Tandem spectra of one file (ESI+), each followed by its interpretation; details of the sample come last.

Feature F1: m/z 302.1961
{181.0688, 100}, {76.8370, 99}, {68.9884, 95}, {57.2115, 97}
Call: Tentative composition C15H28NO5+. A better scan would help confirm this. Much of the strong signal is not assigned to this ion. Elutes at 17.4 min. Collision energy 30.

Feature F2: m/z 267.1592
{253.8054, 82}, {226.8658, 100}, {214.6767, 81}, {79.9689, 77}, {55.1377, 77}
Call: Tentative composition C15H23O4+. A better scan would help confirm this. Much of the strong signal is not assigned to this ion. Elutes at 17.4 min. Collision energy 30.

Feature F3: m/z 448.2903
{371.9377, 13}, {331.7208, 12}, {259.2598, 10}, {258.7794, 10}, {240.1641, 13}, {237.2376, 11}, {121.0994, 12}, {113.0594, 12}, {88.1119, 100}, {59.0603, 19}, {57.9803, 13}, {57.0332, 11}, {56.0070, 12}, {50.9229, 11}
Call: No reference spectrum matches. No confident formula. Fragments with one fitting formula: 113.0594 C6H9O2+, 88.1119 C5H14N+, 59.0603 C2H7N2+, 57.0332 C3H5O+. Elutes at 17.5 min. Collision energy 30.

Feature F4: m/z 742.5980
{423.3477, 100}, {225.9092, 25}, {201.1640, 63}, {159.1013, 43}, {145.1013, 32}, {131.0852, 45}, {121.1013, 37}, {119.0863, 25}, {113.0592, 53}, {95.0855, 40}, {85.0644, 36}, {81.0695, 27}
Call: Tentative composition C46H80NO6+. Estimated probability 0.82. The spectrum may be mixed. Elutes at 17.4 min. Collision energy 30.
Peak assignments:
  423.3477 C29H45NO+•
  201.1640 C15H21+
  159.1013 C8H15O3+
  145.1013 C11H13+
  131.0852 C10H11+
  121.1013 C9H13+
  119.0863 C9H11+
  113.0592 C6H9O2+
  95.0855 C7H11+
  85.0644 C5H9O+
  81.0695 C6H9+

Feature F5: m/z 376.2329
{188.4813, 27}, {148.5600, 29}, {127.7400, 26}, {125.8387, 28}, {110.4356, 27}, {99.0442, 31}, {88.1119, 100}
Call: Tentative composition C18H34NO7+. A better scan would help confirm this. Much of the strong signal is not assigned to this ion. Elutes at 17.4 min. Collision energy 30.

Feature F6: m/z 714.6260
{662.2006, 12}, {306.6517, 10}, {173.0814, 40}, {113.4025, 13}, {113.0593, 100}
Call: Tentative composition C42H84NO7+. A better scan would help confirm this. Estimated probability 0.73. The spectrum may be mixed. Elutes at 17.4 min. Collision energy 30.
Peak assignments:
  173.0814 C8H13O4+
  113.0593 C6H9O2+

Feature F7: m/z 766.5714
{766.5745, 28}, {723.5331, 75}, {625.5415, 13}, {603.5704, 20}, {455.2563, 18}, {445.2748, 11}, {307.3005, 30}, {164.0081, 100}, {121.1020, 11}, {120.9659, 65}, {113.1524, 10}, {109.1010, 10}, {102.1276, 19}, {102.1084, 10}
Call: Tentative composition C42H82NNaO7P+. A better scan would help confirm this. Elutes at 17.4 min. Collision energy 30.

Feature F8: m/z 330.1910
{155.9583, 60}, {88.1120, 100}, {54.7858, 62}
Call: Composition C16H28NO6+; not identified further. A better scan would help confirm this. The spectrum may be mixed. Elutes at 17.5 min. Collision energy 30.

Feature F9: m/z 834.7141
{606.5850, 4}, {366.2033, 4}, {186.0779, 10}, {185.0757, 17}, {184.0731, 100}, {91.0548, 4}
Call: Likely the lipid SM 42:0;O3 (C47H97N2O7P, [M+H]+). What was isolated is the M+1 isotope of that ion. Estimated probability 0.83. Elutes at 17.4 min. Collision energy 30.

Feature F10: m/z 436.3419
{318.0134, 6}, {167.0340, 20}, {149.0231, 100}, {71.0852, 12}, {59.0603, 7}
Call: C26H46NO4+; most likely C26H42O4 as [M+NH4]+. No structure assigned. Class: Benzene and substituted derivatives. Estimated probability 0.93. Elutes at 17.4 min. Collision energy 30.
Peak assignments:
  167.0340 C8H7O4+
  149.0231 C8H5O3+
  71.0852 C5H11+
Ranked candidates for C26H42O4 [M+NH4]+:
  Dinonyl phthalate, CCCCCCCCCOC(=O)c1ccccc1C(=O)OCCCCCCCCC 0.11
  Octyl decyl phthalate, CCCCCCCCCCOC(=O)c1ccccc1C(=O)OCCCCCCCC 0.05
  1-O-heptyl 2-O-undecyl benzene-1,2-dicarboxylate, CCCCCCCCCCCOC(=O)c1ccccc1C(=O)OCCCCCCC 0.04
  bis(2-ethylheptyl) benzene-1,2-dicarboxylate, CCCCCC(CC)COC(=O)c1ccccc1C(=O)OCC(CC)CCCCC 0.03
  something else 0.77

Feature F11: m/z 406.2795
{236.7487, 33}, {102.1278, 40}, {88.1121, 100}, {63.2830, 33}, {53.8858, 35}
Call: Tentative composition C20H40NO7+. A better scan would help confirm this. Estimated probability 0.71. The spectrum may be mixed. Elutes at 17.4 min. Collision energy 30.
Peak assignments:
  102.1278 C6H16N+
  88.1121 C5H14N+

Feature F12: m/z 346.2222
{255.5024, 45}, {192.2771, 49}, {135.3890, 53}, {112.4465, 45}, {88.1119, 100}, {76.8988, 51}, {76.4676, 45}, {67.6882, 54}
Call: Tentative composition C17H32NO6+. A better scan would help confirm this. Much of the strong signal is not assigned to this ion. Elutes at 17.4 min. Collision energy 30.

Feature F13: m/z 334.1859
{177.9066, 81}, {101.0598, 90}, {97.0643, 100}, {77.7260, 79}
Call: Tentative composition C15H28NO7+. A better scan would help confirm this. Estimated probability 0.83. Elutes at 17.4 min. Collision energy 30.
Peak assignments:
  101.0598 C5H9O2+
  97.0643 C6H9O+

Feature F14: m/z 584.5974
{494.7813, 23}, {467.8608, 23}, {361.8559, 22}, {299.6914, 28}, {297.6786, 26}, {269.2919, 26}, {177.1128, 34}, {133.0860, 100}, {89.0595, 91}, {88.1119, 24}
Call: Tentative composition C37H78NO3+. A better scan would help confirm this. Estimated probability 0.83. Elutes at 17.5 min. Collision energy 30.
Peak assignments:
  88.1119 C5H14N+

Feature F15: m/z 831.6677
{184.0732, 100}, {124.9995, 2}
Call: [M+H]+ of PC 39:1, C47H92NO8P. What was isolated is the M+1 isotope of that ion. Estimated probability 0.92. The spectrum may be mixed. Elutes at 17.5 min. Collision energy 30.

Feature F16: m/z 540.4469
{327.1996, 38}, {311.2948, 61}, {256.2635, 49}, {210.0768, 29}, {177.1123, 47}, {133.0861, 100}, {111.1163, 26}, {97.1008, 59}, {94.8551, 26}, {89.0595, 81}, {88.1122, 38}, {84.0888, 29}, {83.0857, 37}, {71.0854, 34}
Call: Tentative composition C28H62NO8+. Estimated probability 0.75. The spectrum may be mixed. Elutes at 17.4 min. Collision energy 30.
Peak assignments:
  256.2635 C16H34NO+
  111.1163 C8H15+
  97.1008 C7H13+
  83.0857 C6H11+
  71.0854 C5H11+

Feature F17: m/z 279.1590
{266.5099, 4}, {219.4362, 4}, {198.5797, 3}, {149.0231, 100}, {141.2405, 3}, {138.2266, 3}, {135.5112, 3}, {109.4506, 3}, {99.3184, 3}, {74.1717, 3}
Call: C16H23O4+; most likely C16H22O4 as [M+H]+. No structure assigned. A better scan would help confirm this. Estimated probability 0.76. Elutes at 17.4 min. Collision energy 30.
Peak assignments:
  149.0231 C8H5O3+
Ranked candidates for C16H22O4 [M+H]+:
  Dibutyl phthalate, CCCCOC(=O)c1ccccc1C(=O)OCCCC 0.29
  Diisobutyl phthalate, CC(C)COC(=O)c1ccccc1C(=O)OCC(C)C 0.16
  Octyl hydrogen phthalate, CCCCCCCCOC(=O)c1ccccc1C(=O)O 0.03
  something else 0.52

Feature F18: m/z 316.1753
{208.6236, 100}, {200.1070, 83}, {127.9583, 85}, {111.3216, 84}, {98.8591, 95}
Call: Tentative composition C15H26NO6+. This ion alone may not settle the call. Much of the strong signal is not assigned to this ion. The spectrum may be mixed. Elutes at 17.4 min. Collision energy 30.

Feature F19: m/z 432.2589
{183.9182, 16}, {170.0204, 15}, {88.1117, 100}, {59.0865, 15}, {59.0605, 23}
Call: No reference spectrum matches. No confident formula. Fragments with one fitting formula: 88.1117 C5H14N+, 59.0605 C2H7N2+. The spectrum may be mixed. Elutes at 17.4 min. Collision energy 30.

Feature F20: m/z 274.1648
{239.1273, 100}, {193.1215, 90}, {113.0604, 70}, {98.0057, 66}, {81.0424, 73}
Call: Composition C13H24NO5+; not identified further. A better scan would help confirm this. Estimated probability 0.92. The spectrum may be mixed. Elutes at 17.4 min. Collision energy 30.
Peak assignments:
  239.1273 C13H19O4+ loss of H2O + NH3
  193.1215 C12H17O2+ loss of CH7NO3
  113.0604 C6H9O2+

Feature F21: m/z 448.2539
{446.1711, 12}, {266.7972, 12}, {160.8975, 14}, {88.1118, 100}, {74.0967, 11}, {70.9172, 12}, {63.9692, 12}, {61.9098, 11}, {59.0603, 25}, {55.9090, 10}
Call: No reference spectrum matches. No confident formula. Fragments with one fitting formula: 88.1118 C5H14N+, 74.0967 C4H12N+, 59.0603 C2H7N2+. The spectrum may be mixed. Elutes at 17.4 min. Collision energy 30.

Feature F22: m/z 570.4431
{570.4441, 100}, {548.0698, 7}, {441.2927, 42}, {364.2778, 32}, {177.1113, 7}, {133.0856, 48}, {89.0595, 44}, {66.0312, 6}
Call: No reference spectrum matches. No confident formula. Fragments with one fitting formula: 133.0856 C6H13O3+, 89.0595 C4H9O2+. The spectrum may be mixed. Elutes at 17.4 min. Collision energy 30.

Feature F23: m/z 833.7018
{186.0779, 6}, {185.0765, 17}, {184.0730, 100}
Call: Tentatively the lipid SM 42:1;O3 (C47H95N2O7P, [M+H]+). What was isolated is the M+2 isotope of that ion. Estimated probability 0.67. Elutes at 17.4 min. Collision energy 30.

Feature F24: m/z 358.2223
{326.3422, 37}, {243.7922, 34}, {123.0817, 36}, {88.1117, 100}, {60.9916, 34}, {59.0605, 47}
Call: Tentative composition C18H32NO6+. This ion alone may not settle the call. The spectrum may be mixed. Elutes at 17.4 min. Collision energy 30.

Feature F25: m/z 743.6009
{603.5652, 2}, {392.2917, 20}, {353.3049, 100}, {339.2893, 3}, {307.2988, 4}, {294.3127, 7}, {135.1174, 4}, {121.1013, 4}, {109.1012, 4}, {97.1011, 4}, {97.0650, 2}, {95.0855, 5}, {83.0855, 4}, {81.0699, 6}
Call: Tentative composition C46H80NO6+. The spectrum may be mixed. Elutes at 17.4 min. Collision energy 30.

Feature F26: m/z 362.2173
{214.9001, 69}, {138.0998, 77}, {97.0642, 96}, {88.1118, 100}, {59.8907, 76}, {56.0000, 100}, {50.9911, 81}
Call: Composition C17H32NO7+; not identified further. A better scan would help confirm this. Much of the strong signal is not assigned to this ion. Elutes at 17.4 min. Collision energy 30.

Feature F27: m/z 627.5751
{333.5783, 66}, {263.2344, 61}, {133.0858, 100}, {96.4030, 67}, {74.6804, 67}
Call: Composition C38H76NO5+; not identified further. What was isolated is the M+1 isotope of that ion. Elutes at 17.5 min. Collision energy 30.

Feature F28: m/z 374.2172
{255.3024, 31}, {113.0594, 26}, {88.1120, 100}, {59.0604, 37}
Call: Tentative composition C18H32NO7+. A better scan would help confirm this. Estimated probability 0.83. The spectrum may be mixed. Elutes at 17.4 min. Collision energy 30.
Peak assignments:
  113.0594 C6H9O2+
  88.1120 C5H14N+

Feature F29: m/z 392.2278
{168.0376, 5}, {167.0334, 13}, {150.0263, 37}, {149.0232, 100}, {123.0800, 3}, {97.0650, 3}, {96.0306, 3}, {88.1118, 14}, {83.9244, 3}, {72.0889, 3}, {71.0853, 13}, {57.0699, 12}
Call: Tentative composition C18H34NO8+. This ion alone may not settle the call. Estimated probability 0.75. The spectrum may be mixed. Elutes at 17.4 min. Collision energy 30.
Peak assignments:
  167.0334 C8H7O4+
  149.0232 C8H5O3+
  88.1118 C5H14N+
  71.0853 C5H11+
  57.0699 C4H9+

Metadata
Source: Caenorhabditis elegans
Acquired on: Thermo Orbitrap ID-X Tribrid
Genotype: osm-8(dr170) mutant
Time: day 1 adult
Material: whole worms (day 1 adults)
Method: positive mode lipidomics, C18
Medium: NGM plates with OP50, 51 mM NaCl
Sample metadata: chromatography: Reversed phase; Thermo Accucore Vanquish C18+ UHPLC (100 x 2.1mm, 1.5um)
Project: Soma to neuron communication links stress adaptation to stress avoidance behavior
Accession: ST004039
